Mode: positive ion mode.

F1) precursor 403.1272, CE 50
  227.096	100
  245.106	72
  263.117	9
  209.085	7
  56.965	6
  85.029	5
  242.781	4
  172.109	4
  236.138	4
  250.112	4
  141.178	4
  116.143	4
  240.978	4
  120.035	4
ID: Likely metal adduct ion.

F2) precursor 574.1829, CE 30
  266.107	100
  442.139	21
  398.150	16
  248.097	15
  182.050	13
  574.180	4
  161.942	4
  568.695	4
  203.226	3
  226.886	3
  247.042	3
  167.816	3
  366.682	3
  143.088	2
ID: Ion C22H32N5O11S+, likely [M+H]+ of C22H31N5O11S; structure open. Likely class: Purine nucleosides.
Annotated peaks: m/z 182.050 C6H8N5S+; m/z 248.097 C11H14N5S+; m/z 266.107 C11H16N5OS+; m/z 398.150 C16H24N5O5S+; m/z 442.139 C17H24N5O7S+; m/z 574.180 C22H32N5O11S+ (precursor)

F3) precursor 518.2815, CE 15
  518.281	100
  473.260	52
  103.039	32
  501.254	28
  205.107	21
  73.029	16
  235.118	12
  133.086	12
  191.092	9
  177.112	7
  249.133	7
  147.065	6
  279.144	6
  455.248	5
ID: Ion C21H44NO13+, likely [M+NH4]+ of C21H40O13; structure open. Likely class: Carboxylic acids and derivatives. A better scan would help confirm this.
Annotated peaks: m/z 73.029 C3H5O2+; m/z 103.039 C4H7O3+; m/z 133.086 C6H13O3+; m/z 147.065 C6H11O4+; m/z 177.112 C8H17O4+; m/z 191.092 C8H15O5+; m/z 205.107 C9H17O5+; m/z 235.118 C10H19O6+; m/z 249.133 C11H21O6+; m/z 279.144 C12H23O7+; m/z 473.260 C20H41O12+; m/z 501.254 C21H41O13+; m/z 518.281 C21H44NO13+ (precursor)
Possible structures for C21H40O13 [M+NH4]+ (probability): O=COCCOCCOCCOCCOCCOCCOCCOCCOCCOCC(=O)O (in silico): 9%; COC(=O)COCCOCCOCCOCCOCCOCCOCCOCCOCC(=O)O: 4%; something else: 87%

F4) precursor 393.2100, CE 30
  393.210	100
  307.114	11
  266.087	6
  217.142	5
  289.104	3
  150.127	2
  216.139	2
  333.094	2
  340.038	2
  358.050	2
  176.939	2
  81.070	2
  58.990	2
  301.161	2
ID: Composition C16H34NaO9+; not identified further. Another ion of the same compound would help confirm this.

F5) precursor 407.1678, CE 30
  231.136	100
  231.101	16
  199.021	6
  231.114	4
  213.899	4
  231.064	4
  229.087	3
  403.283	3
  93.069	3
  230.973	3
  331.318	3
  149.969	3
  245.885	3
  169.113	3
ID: Ion C19H28NaO8+, likely [M+Na]+ of C19H28O8; structure open. A better scan would help confirm this.
Annotated peaks: m/z 199.021 C6H8NaO6+; m/z 231.101 C14H15O3+; m/z 231.136 C13H20NaO2+

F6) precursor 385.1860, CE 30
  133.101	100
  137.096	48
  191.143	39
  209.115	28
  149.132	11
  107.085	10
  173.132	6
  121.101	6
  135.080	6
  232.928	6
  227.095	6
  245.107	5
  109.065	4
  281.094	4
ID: Ion C19H29O8+, likely [M+H]+ of C19H28O8; structure open. Likely class: Fatty Acyls.
Annotated peaks: m/z 107.085 C8H11+; m/z 109.065 C7H9O+; m/z 121.101 C9H13+; m/z 133.101 C10H13+; m/z 135.080 C9H11O+; m/z 137.096 C9H13O+; m/z 149.132 C11H17+; m/z 173.132 C13H17+; m/z 191.143 C13H19O+
Possible structures for C19H28O8 [M+H]+ (probability): CC1=CC(=O)CC(C)(C)C1C=CC(C)OC1OC(C(=O)O)C(O)C(O)C1O (in silico): 13%; something else: 87%

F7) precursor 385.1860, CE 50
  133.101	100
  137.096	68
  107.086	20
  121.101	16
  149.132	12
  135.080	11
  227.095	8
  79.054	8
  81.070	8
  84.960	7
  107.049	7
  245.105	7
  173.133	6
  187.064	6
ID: Ion C19H29O8+, likely [M+H]+ of C19H28O8; structure open. Likely class: Fatty Acyls.
Annotated peaks: m/z 79.054 C6H7+; m/z 81.070 C6H9+; m/z 107.049 C7H7O+; m/z 107.086 C8H11+; m/z 121.101 C9H13+; m/z 133.101 C10H13+; m/z 135.080 C9H11O+; m/z 137.096 C9H13O+; m/z 149.132 C11H17+; m/z 173.133 C13H17+
Possible structures for C19H28O8 [M+H]+ (probability): CC1=CC(=O)CC(C)(C)C1C=CC(C)OC1OC(C(=O)O)C(O)C(O)C1O (in silico): 13%; something else: 87%

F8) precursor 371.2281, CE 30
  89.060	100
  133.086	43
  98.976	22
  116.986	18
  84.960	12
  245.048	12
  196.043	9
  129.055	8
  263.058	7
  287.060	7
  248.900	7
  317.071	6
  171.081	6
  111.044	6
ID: Likely Octaethylene glycol, OCCOCCOCCOCCOCCOCCOCCOCCO or a close isomer (C16H34O9, [M+H]+).
Annotated peaks: m/z 89.060 C4H9O2+; m/z 111.044 C6H7O2+; m/z 129.055 C6H9O3+; m/z 133.086 C6H13O3+; m/z 171.081 C12H11O+
Possible structures for C16H34O9 [M+H]+ (probability): Octaethylene glycol, OCCOCCOCCOCCOCCOCCOCCOCCO: 47%; something else: 53%

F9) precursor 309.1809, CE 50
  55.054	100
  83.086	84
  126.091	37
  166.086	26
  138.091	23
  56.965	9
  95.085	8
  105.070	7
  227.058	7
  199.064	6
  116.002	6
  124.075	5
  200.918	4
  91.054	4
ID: Tentative composition C16H25N2O4+. A better scan would help confirm this.
Annotated peaks: m/z 55.054 C4H7+; m/z 83.086 C6H11+; m/z 91.054 C7H7+; m/z 95.085 C7H11+; m/z 105.070 C8H9+; m/z 124.075 C7H10NO+; m/z 126.091 C7H12NO+; m/z 138.091 C8H12NO+; m/z 166.086 C9H12NO2+
Possible structures for C16H24N2O4 [M+H]+ (probability): C=CCC(CC=C)(C(=O)O)C(=O)NC(=O)NC1CCCCC1: 11%; something else: 89%

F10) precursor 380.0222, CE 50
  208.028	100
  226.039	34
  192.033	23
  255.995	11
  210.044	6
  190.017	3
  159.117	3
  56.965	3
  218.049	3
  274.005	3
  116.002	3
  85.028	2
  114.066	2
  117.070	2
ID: Ranked ion formulas (unconfirmed): C11H14N3O8S2+, score 0.76. Top candidate: [M+H]+ of C11H13N3O8S2. If C11H14N3O8S2+: peaks explained: 255.995 C6H10NO6S2+, 208.028 C6H10NO5S+, 192.033 C6H10NO4S+. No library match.

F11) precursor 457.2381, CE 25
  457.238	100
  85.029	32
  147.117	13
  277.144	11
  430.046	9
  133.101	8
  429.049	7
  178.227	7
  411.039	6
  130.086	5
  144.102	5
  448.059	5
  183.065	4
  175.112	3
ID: Small ions: 147.117 C11H15+, 144.102 C7H14NO2+, 133.101 C10H13+, 130.086 C6H12NO2+, 85.029 C4H5O2+. No formula scored well. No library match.

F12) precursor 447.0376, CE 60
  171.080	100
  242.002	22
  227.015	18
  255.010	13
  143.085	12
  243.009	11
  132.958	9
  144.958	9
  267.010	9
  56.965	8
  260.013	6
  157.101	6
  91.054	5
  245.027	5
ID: Small ions: 171.080 C12H11O+, 157.101 C12H13+, 143.085 C11H11+, 91.054 C7H7+. No formula scored well. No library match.

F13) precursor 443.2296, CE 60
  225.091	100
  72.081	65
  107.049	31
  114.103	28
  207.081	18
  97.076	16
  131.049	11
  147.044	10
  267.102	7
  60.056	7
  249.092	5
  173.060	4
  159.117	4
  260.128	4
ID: Ranked ion formulas (unconfirmed): C23H31N4O5+, score 0.59. Top candidate: [M+H]+ of C23H30N4O5. If C23H31N4O5+: main product ions: 267.102 C17H15O3+, 249.092 C17H13O2+, 225.091 C15H13O2+, 207.081 C15H11O+, 173.060 C11H9O2+, 147.044 C9H7O2+, 131.049 C9H7O+, 114.103 C5H12N3+, 107.049 C7H7O+, 97.076 C5H9N2+, 72.081 C4H10N+. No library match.

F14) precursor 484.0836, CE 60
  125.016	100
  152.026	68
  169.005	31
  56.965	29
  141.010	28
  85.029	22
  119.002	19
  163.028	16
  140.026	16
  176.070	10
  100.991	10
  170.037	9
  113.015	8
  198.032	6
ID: [M+H]+ of C21H22ClNO8S; a weak lead is O=C(O)C1OC(OC(=O)C(c2ccccc2Cl)N2CCc3sccc3C2)C(O)C(O)C1O or something close to it. Likely class: Organooxygen compounds.
Annotated peaks: m/z 85.029 C4H5O2+; m/z 113.015 C6H6Cl+; m/z 125.016 C7H6Cl+; m/z 140.026 C7H7ClN+; m/z 141.010 C7H6ClO+; m/z 152.026 C8H7ClN+; m/z 169.005 C8H6ClO2+; m/z 170.037 C8H9ClNO+; m/z 176.070 C10H10NO2+; m/z 198.032 C9H9ClNO2+
Possible structures for C21H22ClNO8S [M+H]+ (probability): O=C(O)C1OC(OC(=O)C(c2ccccc2Cl)N2CCc3sccc3C2)C(O)C(O)C1O: 57%; something else: 43%

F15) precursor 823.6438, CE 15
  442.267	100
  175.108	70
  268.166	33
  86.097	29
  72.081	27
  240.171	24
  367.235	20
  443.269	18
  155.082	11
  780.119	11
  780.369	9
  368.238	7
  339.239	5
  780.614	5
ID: Small ions: 155.082 C7H11N2O2+, 86.097 C5H12N+, 72.081 C4H10N+. Possible markers: 86.097 (leucine or isoleucine immonium). No formula scored well. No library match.

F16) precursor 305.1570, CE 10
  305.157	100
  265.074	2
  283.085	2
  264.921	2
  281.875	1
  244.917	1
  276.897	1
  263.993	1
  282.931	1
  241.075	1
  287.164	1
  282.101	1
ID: Composition C12H26NaO7+; not identified further. Another ion of the same compound would help confirm this.

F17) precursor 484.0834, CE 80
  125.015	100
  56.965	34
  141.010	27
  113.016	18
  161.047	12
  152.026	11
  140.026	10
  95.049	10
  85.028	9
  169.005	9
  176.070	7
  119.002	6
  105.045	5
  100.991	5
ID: [M+H]+ of C21H22ClNO8S; a weak lead is O=C(O)C1OC(OC(=O)C(c2ccccc2Cl)N2CCc3sccc3C2)C(O)C(O)C1O or something close to it. Likely class: Organooxygen compounds.
Annotated peaks: m/z 85.028 C4H5O2+; m/z 95.049 C6H7O+; m/z 113.016 C6H6Cl+; m/z 125.015 C7H6Cl+; m/z 140.026 C7H7ClN+; m/z 141.010 C7H6ClO+; m/z 152.026 C8H7ClN+; m/z 161.047 C9H7NO2+•; m/z 169.005 C8H6ClO2+; m/z 176.070 C10H10NO2+
Possible structures for C21H22ClNO8S [M+H]+ (probability): O=C(O)C1OC(OC(=O)C(c2ccccc2Cl)N2CCc3sccc3C2)C(O)C(O)C1O: 54%; something else: 46%

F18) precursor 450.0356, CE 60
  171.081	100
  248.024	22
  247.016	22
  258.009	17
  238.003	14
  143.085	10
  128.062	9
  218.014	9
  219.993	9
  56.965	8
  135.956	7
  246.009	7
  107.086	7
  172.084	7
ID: Small ions: 143.085 C11H11+, 107.086 C8H11+. Ranked ion formulas (unconfirmed): C17H18Cl2NO9+, score 0.12. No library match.

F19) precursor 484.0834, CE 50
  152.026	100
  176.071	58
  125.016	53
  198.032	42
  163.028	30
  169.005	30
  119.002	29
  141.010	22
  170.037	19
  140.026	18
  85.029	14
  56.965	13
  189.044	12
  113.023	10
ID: [M+H]+ of C21H22ClNO8S; a weak lead is O=C(O)C1OC(OC(=O)C(c2ccccc2Cl)N2CCc3sccc3C2)C(O)C(O)C1O or something close to it. Likely class: Organooxygen compounds.
Annotated peaks: m/z 85.029 C4H5O2+; m/z 113.023 C5H5O3+; m/z 125.016 C7H6Cl+; m/z 140.026 C7H7ClN+; m/z 141.010 C7H6ClO+; m/z 152.026 C8H7ClN+; m/z 169.005 C8H6ClO2+; m/z 170.037 C8H9ClNO+; m/z 176.071 C10H10NO2+; m/z 198.032 C9H9ClNO2+
Possible structures for C21H22ClNO8S [M+H]+ (probability): O=C(O)C1OC(OC(=O)C(c2ccccc2Cl)N2CCc3sccc3C2)C(O)C(O)C1O: 55%; something else: 45%

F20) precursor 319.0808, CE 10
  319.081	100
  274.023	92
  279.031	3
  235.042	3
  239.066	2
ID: Likely Brompheniramine, CN(C)CCC(c1ccc(Br)cc1)c1ccccn1 (C16H19BrN2, [M+H]+).
Annotated peaks: m/z 274.023 C14H13BrN+; m/z 319.081 C16H20BrN2+ (precursor)
Possible structures for C16H19BrN2 [M+H]+ (probability): Brompheniramine, CN(C)CCC(c1ccc(Br)cc1)c1ccccn1: 75%; something else: 25%

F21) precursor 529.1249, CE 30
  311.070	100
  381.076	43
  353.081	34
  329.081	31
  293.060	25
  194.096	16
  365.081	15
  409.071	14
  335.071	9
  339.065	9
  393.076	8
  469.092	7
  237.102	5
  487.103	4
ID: Ranked ion formulas (unconfirmed): C28H21N2O9+, score 0.43. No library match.

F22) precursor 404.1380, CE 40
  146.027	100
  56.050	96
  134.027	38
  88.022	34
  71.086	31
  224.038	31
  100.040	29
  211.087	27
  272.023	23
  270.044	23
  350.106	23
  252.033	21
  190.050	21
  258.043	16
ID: Tentative composition C17H26NO8S+.
Annotated peaks: m/z 56.050 C3H6N+; m/z 71.086 C5H11+; m/z 88.022 C3H6NS+; m/z 100.040 C4H6NO2+; m/z 134.027 C4H8NO2S+; m/z 146.027 C5H8NO2S+; m/z 190.050 C10H8NO3+; m/z 224.038 C10H10NO3S+; m/z 258.043 C10H12NO5S+; m/z 270.044 C11H12NO5S+; m/z 272.023 C10H10NO6S+; m/z 350.106 C17H20NO5S+

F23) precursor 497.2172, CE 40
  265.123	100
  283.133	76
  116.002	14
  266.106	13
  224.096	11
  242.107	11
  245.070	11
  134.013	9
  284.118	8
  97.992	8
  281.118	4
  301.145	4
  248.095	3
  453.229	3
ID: Tentative composition C28H33O8+.
Annotated peaks: m/z 265.123 C18H17O2+; m/z 281.118 C18H17O3+; m/z 283.133 C18H19O3+

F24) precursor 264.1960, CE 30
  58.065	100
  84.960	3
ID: Ion C16H26NO2+, likely [M+H]+ of C16H25NO2; structure open.
Annotated peaks: m/z 58.065 C3H8N+
Possible structures for C16H25NO2 [M+H]+ (probability): Tramadol, COc1cccc(C2(O)CCCCC2CN(C)C)c1: 42%; Desvenlafaxine, CN(C)CC(c1ccc(O)cc1)C1(O)CCCCC1: 15%; CC1CCCC(CN(C)C)C1(O)c1cccc(O)c1: 5%; something else: 38%

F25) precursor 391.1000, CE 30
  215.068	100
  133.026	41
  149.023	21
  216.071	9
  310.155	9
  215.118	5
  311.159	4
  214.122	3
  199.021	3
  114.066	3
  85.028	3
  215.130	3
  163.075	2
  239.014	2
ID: Ion C17H20NaO9+, likely [M+Na]+ of C17H20O9; structure open. Likely class: Organooxygen compounds.
Annotated peaks: m/z 133.026 C6H6NaO2+; m/z 149.023 C8H5O3+; m/z 215.068 C11H12NaO3+

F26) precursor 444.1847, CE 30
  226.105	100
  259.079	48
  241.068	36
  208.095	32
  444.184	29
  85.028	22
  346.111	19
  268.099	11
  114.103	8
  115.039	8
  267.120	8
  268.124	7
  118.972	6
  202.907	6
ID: Ion C18H31NNaO10+, likely [M+Na]+ of C18H31NO10; structure open.
Annotated peaks: m/z 85.028 C4H5O2+; m/z 115.039 C5H7O3+; m/z 208.095 C9H15NNaO3+; m/z 226.105 C9H17NNaO4+; m/z 241.068 C9H14NaO6+; m/z 259.079 C9H16NaO7+; m/z 267.120 C12H20NaO5+; m/z 346.111 C12H21NNaO9+; m/z 444.184 C18H31NNaO10+ (precursor)

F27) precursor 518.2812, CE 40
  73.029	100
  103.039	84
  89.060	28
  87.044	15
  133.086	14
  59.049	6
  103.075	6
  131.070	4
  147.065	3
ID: Ion C21H44NO13+, likely [M+NH4]+ of C21H40O13; structure open. Likely class: Carboxylic acids and derivatives. A better scan would help confirm this.
Annotated peaks: m/z 59.049 C3H7O+; m/z 73.029 C3H5O2+; m/z 87.044 C4H7O2+; m/z 89.060 C4H9O2+; m/z 103.039 C4H7O3+; m/z 103.075 C5H11O2+; m/z 133.086 C6H13O3+
Possible structures for C21H40O13 [M+NH4]+ (probability): O=COCCOCCOCCOCCOCCOCCOCCOCCOCCOCC(=O)O (in silico): 9%; COC(=O)COCCOCCOCCOCCOCCOCCOCCOCCOCC(=O)O: 4%; something else: 87%

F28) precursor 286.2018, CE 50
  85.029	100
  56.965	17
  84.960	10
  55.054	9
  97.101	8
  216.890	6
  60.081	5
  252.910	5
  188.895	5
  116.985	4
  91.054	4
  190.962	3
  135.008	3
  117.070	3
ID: Composition C15H28NO4+; not identified further. Likely class: Fatty Acyls. A better scan would help confirm this.
Annotated peaks: m/z 55.054 C4H7+; m/z 60.081 C3H10N+; m/z 85.029 C4H5O2+; m/z 97.101 C7H13+

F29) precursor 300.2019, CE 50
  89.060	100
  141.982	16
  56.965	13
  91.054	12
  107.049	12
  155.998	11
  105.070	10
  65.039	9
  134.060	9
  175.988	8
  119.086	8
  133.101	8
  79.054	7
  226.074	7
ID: Likely Hexaethylene glycol, OCCOCCOCCOCCOCCOCCO (C12H26O7, [M+NH4]+). Likely class: Organooxygen compounds. A better scan would help confirm this.
Annotated peaks: m/z 65.039 C5H5+; m/z 79.054 C6H7+; m/z 89.060 C4H9O2+ (piece *CCOCCO); m/z 91.054 C7H7+; m/z 105.070 C8H9+; m/z 107.049 C7H7O+; m/z 119.086 C9H11+; m/z 133.101 C10H13+
Possible structures for C12H26O7 [M+NH4]+ (probability): Hexaethylene glycol, OCCOCCOCCOCCOCCOCCO: 83%; something else: 17%

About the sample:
Source given for the study: Homo sapiens
Study: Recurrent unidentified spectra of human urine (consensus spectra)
